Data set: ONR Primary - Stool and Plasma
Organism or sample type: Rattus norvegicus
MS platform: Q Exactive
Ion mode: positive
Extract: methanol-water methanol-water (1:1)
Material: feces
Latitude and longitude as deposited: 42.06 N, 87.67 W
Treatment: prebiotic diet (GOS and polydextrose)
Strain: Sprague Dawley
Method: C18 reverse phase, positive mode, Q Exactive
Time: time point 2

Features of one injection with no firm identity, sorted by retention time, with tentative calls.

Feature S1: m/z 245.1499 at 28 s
69.0342 17 C4H5O+
70.0659 16 C4H8N+
83.0498 8 C5H7O+
84.0813 16 C5H10N+
99.0445 33 C5H7O2+
100.0761 36 C5H10NO+
101.0602 22 C5H9O2+
118.0865 16 C5H12NO2+
129.0548 10 C6H9O3+
245.1492 100 precursor
Call: Ion C11H21N2O4+, likely [M+H]+ of C11H20N2O4; structure open.

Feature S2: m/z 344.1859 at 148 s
58.0659 46 C3H8N+
70.0658 10 C4H8N+
84.0813 12 C5H10N+
86.0970 16 C5H12N+
137.0598 24 C8H9O2+
143.0492 7 C10H7O+
175.0754 18 C11H11O2+
224.0221 7
299.1282 11 C18H19O4+
344.1851 100 precursor
Call: Likely Tembetarine, COc1ccc(CC2c3cc(O)c(OC)cc3CC[N+]2(C)C)cc1O or a close isomer (C20H26NO4, [M]+).
Ranked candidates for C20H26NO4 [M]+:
Tembetarine, COc1ccc(CC2c3cc(O)c(OC)cc3CC[N+]2(C)C)cc1O 0.09
COc1cc(CC2c3cc(O)c(OC)cc3CC[N+]2(C)C)ccc1O 0.09
COc1ccc(CC2c3cc(OC)c(O)cc3CC[N+]2(C)C)cc1O 0.03
other 0.79

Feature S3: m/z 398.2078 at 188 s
70.0657 7 C4H8N+
84.0816 8 C5H10N+
110.0720 6 C5H8N3+
126.0351 6
142.8904 6
278.7113 6
285.1238 45 C16H17N2O3+
311.7151 7
381.1874 10
398.2099 100 precursor
Call: Best ion formula, uncertain: C22H28N3O4+. This ion alone may not settle the call.
